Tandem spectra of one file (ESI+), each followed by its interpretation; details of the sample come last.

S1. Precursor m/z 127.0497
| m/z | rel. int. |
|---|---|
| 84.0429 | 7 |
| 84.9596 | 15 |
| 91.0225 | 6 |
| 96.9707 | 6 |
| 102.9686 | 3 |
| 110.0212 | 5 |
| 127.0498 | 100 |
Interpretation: Ion formula C5H7N2O2+; adduct and structure open. A better scan would help confirm this. Retention time: 0.5 min.

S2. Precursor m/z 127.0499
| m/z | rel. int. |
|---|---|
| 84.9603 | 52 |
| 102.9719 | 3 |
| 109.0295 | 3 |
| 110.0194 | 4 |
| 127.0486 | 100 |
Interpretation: Tentative composition C5H7N2O2+. A better scan would help confirm this. Retention time: 0.6 min.

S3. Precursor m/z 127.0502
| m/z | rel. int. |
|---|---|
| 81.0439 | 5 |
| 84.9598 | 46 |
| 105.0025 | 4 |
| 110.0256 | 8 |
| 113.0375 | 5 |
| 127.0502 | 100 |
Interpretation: C5H7N2O2+; most likely C5H6N2O2 as [M+H]+. No structure assigned. Retention time: 0.6 min.

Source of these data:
Organism or sample type: Homo sapiens
Acquired on: maXis impact HD
Sample: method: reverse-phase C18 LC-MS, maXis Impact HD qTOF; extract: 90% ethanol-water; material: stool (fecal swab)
Study: American Gut Phase 1 - Metabolomics
